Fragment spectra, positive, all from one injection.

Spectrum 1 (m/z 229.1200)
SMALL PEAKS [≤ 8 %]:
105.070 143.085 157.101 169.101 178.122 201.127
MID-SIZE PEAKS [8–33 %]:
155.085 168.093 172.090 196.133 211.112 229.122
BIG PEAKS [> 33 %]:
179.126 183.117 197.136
Composition C15H17O2+; not identified further. Much of the strong signal is not assigned to this ion. Observed at 5.9 min.

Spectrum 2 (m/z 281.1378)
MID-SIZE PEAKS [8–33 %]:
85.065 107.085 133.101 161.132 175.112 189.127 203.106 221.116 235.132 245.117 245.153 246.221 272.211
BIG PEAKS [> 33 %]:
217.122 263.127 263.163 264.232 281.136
Ion C15H21O5+, likely [M+H]+ of C15H20O5; structure open. Confidence 0.85. Observed at 5.7 min.
Peak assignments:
85.065: C5H9O+
107.085: C8H11+
161.132: C12H17+
175.112: C12H15O+
189.127: C13H17O+ (loss of C2H4O4)
203.106: C13H15O2+ (loss of C2H6O3)
217.122: C14H17O2+ (loss of CH2O2 + H2O)
221.116: C13H17O3+ (loss of C2H4O2)
235.132: C14H19O3+ (loss of CH2O2)
245.117: C15H17O3+ (loss of 2 H2O)
263.127: C15H19O4+ (loss of H2O)
281.136: C15H21O5+ precursor

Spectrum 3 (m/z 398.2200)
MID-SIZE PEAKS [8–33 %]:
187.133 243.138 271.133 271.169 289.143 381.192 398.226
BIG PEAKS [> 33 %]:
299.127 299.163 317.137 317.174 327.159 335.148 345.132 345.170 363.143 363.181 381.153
Unassigned. Observed at 5.7 min.

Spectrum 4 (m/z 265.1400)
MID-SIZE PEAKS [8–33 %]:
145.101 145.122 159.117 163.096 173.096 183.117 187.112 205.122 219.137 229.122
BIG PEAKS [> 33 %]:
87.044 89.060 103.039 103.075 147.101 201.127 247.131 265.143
Fragments with one fitting formula: 163.096 C7H15O4+, 147.101 C7H15O3+, 145.122 C8H17O2+, 103.075 C5H11O2+, 103.039 C4H7O3+, 89.060 C4H9O2+, 87.044 C4H7O2+. Commonly read as 89.060 (polyethylene glycol unit), though other structures fit. Observed at 5.8 min.

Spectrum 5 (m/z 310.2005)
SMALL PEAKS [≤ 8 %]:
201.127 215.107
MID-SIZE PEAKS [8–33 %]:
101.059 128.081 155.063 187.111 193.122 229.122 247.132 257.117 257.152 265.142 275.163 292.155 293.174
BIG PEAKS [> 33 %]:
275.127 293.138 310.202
Ion formula probably C17H28NO4+. Confidence 0.59. Observed at 6.0 min.
Peak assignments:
101.059: C5H9O2+
193.122: C12H17O2+
201.127: C14H17O+
215.107: C14H15O2+ (loss of C3H13NO2)
229.122: C15H17O2+ (loss of C2H11NO2)
247.132: C15H19O3+ (loss of C2H9NO)
275.163: C17H23O3+ (loss of H2O + NH3)
293.174: C17H25O4+ (loss of NH3)
310.202: C17H28NO4+ precursor

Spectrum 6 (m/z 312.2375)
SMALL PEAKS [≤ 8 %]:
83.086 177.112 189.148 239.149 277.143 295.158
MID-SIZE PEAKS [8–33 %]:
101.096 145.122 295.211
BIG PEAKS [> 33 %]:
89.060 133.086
Tentatively 2-[2-[2-[2-(2-butoxyethoxy)ethoxy]ethoxy]ethoxy]ethanol, CCCCOCCOCCOCCOCCOCCO (C14H30O6, [M+NH4]+). Likely class: Organooxygen compounds. Confidence 0.63. Observed at 5.8 min.
Peak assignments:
83.086: C6H11+
89.060: C4H9O2+
101.096: C6H13O+
145.122: C8H17O2+
239.149: C10H23O6+ (loss of C4H11N)
295.211: C14H31O6+ (loss of NH3)
Chance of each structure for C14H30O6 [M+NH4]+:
2-[2-[2-[2-(2-butoxyethoxy)ethoxy]ethoxy]ethoxy]ethanol, CCCCOCCOCCOCCOCCOCCO, p=63%
not listed, p=37%

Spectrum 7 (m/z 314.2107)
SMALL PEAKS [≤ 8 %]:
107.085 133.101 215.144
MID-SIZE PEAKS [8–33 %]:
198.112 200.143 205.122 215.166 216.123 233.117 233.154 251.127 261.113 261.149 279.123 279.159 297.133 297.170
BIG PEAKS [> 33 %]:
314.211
Composition C20H28NO2+; not identified further. This scan alone may not settle the call. Observed at 6.1 min.

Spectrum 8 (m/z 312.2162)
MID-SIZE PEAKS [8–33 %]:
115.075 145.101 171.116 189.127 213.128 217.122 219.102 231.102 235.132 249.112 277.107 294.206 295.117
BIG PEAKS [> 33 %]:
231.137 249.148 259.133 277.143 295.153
Ion formula probably C17H30NO4+. This spectrum alone may not be enough to confirm it. Observed at 6.0 min.

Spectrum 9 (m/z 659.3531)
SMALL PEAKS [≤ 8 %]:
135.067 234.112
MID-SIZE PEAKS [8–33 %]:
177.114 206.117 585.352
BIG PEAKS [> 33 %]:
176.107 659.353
Candidate ion formulas, none certain: C35H51N2O10+ (score 0.27, explains 100%). Mass differences fit C2H2O3 to 585.352. Observed at 6.1 min.

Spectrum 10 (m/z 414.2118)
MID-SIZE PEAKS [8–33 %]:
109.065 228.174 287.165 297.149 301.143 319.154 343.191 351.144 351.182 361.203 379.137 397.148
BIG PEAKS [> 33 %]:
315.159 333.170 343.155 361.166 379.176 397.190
Ion C20H32NO8+, likely [M+NH4]+ of C20H28O8; structure open. Observed at 6.1 min.

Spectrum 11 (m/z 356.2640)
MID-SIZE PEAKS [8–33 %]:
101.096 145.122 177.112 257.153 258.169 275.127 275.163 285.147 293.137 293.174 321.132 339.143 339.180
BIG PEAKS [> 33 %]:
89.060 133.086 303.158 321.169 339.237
Ion C16H38NO7+, likely [M+NH4]+ of C16H34O7; structure open. Observed at 6.1 min.

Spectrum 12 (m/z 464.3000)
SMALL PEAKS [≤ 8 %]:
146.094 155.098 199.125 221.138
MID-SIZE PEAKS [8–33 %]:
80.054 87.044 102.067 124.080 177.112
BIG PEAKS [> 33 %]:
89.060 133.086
Ion formula probably C26H42NO6+. This scan alone may not settle the call. Confidence 0.88. Observed at 6.0 min.
Peak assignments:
87.044: C4H7O2+

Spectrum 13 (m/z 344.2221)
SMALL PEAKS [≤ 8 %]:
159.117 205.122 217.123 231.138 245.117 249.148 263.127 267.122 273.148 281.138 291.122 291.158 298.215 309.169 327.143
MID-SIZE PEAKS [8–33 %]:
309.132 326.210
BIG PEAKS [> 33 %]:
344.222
Reads as calcium adduct ion (CaC15H34N3O3+). Confidence 0.63. Observed at 5.7 min.

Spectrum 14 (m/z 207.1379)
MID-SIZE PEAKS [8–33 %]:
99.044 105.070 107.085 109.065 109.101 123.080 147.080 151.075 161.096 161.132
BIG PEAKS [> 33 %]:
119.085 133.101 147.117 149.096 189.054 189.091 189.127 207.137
Ion C13H19O2+, likely [M+H]+ of C13H18O2; structure open. Confidence 0.77. Observed at 5.8 min.
Peak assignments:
99.044: C5H7O2+
105.070: C8H9+
107.085: C8H11+
109.065: C7H9O+ (loss of C6H10O)
109.101: C8H13+ (loss of C5H6O2)
119.085: C9H11+ (loss of C4H8O2)
123.080: C8H11O+ (loss of C5H8O)
147.080: C10H11O+ (loss of C3H8O)
147.117: C11H15+ (loss of C2H4O2)
149.096: C10H13O+ (loss of C3H6O)
151.075: C9H11O2+ (loss of C4H8)
161.096: C11H13O+ (loss of C2H6O)
161.132: C12H17+ (loss of CH2O2)
189.127: C13H17O+ (loss of H2O)
207.137: C13H19O2+ precursor
Chance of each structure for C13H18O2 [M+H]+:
4-Oxo-b-ionone, CC(=O)C=CC1=C(C)C(=O)CCC1(C)C, p=7%
CC1=CCC2(O1)C(C)=CC(=O)CC2(C)C, p=6%
3,5,5-trimethyl-4-[(E)-3-oxobut-1-enyl]cyclohex-3-en-1-one, CC(=O)C=CC1=C(C)CC(=O)CC1(C)C, p=5%
not listed, p=82%

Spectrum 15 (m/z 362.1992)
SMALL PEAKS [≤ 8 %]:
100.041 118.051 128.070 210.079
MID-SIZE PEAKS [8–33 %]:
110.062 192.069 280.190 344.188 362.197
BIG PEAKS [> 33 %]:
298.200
Candidate ion formulas, none certain: C17H32NO5S+ (score 0.38, explains 70%). Observed at 6.1 min.

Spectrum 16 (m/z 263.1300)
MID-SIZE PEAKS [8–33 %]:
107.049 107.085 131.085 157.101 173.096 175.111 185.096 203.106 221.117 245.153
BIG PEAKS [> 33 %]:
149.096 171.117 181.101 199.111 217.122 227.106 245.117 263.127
Ion formula probably C15H19O4+. Confidence 0.80. Observed at 6.0 min.
Peak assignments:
107.049: C7H7O+
107.085: C8H11+
131.085: C10H11+
149.096: C10H13O+
157.101: C12H13+
171.117: C13H15+ (loss of C2H4O4)
173.096: C12H13O+ (loss of C3H6O3)
175.111: C12H15O+ (loss of C3H4O3)
181.101: C14H13+ (loss of CH6O4)
185.096: C13H13O+ (loss of C2H6O3)
199.111: C14H15O+ (loss of CH2O2 + H2O)
203.106: C13H15O2+ (loss of C2H4O2)
217.122: C14H17O2+ (loss of CH2O2)
221.117: C13H17O3+ (loss of C2H2O)
227.106: C15H15O2+ (loss of 2 H2O)
245.117: C15H17O3+ (loss of H2O)
263.127: C15H19O4+ precursor

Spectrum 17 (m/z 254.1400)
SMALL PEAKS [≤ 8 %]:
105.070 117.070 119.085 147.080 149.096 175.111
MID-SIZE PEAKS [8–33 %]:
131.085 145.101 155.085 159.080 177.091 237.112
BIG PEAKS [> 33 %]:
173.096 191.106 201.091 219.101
Fragments with one fitting formula: 131.085 C10H11+, 119.085 C9H11+, 105.070 C8H9+. Observed at 5.9 min.

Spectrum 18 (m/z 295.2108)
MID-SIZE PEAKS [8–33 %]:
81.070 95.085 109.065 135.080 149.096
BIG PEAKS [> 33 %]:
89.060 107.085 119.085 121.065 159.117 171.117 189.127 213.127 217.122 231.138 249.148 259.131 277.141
Ion formula probably C14H31O6+. Confidence 0.61. Observed at 5.9 min.
Peak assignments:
81.070: C6H9+
89.060: C4H9O2+
95.085: C7H11+
107.085: C8H11+
109.065: C7H9O+
119.085: C9H11+
121.065: C8H9O+
135.080: C9H11O+
149.096: C10H13O+

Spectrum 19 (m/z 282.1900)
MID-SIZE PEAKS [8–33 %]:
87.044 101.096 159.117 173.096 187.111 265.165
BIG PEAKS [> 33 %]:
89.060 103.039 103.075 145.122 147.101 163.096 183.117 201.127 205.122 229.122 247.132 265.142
Fragments with one fitting formula: 163.096 C7H15O4+, 147.101 C7H15O3+, 145.122 C8H17O2+, 103.075 C5H11O2+, 101.096 C6H13O+, 89.060 C4H9O2+. Commonly read as 89.060 (polyethylene glycol unit), though other structures fit. Observed at 5.8 min.

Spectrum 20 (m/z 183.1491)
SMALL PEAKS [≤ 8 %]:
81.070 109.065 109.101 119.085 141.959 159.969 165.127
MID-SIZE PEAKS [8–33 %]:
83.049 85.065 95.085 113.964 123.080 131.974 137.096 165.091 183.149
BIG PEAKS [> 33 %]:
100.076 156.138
Ion C10H19N2O+, likely [M+H]+ of C10H18N2O; structure open. Confidence 0.79. Observed at 5.8 min.
Peak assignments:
81.070: C6H9+
83.049: C5H7O+
85.065: C5H9O+ (loss of C5H10N2)
95.085: C7H11+ (loss of C3H8N2O)
100.076: C5H10NO+ (loss of C5H9N)
109.065: C7H9O+ (loss of C3H10N2)
109.101: C8H13+ (loss of C2H6N2O)
119.085: C9H11+ (loss of CH8N2O)
123.080: C8H11O+ (loss of C2H8N2)
137.096: C9H13O+ (loss of CH6N2)
156.138: C9H18NO+ (loss of HCN)
183.149: C10H19N2O+ precursor

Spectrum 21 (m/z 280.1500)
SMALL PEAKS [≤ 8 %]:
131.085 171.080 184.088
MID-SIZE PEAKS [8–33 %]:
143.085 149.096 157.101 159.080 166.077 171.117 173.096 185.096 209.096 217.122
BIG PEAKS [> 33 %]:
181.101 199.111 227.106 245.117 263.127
No annotation. Observed at 5.8 min.

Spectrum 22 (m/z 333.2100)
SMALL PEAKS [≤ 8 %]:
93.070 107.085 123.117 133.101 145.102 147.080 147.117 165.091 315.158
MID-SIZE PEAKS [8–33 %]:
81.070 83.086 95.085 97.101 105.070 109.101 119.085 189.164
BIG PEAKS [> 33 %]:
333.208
Candidate ion formulas, none certain: C17H33O4S+ (score 0.09, explains 87%). Fragments with one fitting formula: 147.117 C11H15+, 123.117 C9H15+, 119.085 C9H11+, 109.101 C8H13+, 107.085 C8H11+, 105.070 C8H9+, 97.101 C7H13+, 95.085 C7H11+, 93.070 C7H9+, 83.086 C6H11+, 81.070 C6H9+. Observed at 5.8 min.

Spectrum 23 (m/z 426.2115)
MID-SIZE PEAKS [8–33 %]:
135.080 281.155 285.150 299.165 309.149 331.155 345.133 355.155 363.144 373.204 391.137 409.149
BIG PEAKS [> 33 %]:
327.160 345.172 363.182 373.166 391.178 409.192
Composition C21H32NO8+; not identified further. This scan alone may not settle the call. Observed at 5.7 min.

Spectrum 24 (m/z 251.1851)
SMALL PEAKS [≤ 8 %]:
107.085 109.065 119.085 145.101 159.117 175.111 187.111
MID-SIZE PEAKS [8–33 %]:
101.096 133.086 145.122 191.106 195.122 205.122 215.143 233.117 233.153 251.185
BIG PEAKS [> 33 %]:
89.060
Tentatively Tetraethyleneglycol monobutyl ether, CCCCOCCOCCOCCOCCO or a related isomer (C12H26O5, [M+H]+). Likely class: Organooxygen compounds. Confidence 0.57. Observed at 5.6 min.
Peak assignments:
89.060: C4H9O2+
101.096: C6H13O+
107.085: C8H11+
109.065: C7H9O+
119.085: C9H11+
145.122: C8H17O2+
195.122: C8H19O5+ (loss of C4H8)
251.185: C12H27O5+ precursor
Chance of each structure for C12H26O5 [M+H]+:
Tetraethyleneglycol monobutyl ether, CCCCOCCOCCOCCOCCO, p=41%
not listed, p=59%

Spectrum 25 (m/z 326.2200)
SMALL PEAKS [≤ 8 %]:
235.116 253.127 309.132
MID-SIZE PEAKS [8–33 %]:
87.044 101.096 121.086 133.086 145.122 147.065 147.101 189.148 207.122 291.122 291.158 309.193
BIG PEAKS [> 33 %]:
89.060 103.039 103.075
Mass differences fit NH3 to 309.193. Fragments with one fitting formula: 147.101 C7H15O3+, 145.122 C8H17O2+, 103.075 C5H11O2+, 103.039 C4H7O3+, 101.096 C6H13O+, 89.060 C4H9O2+, 87.044 C4H7O2+. Commonly read as 89.060 (polyethylene glycol unit), though other structures fit. Observed at 6.0 min.
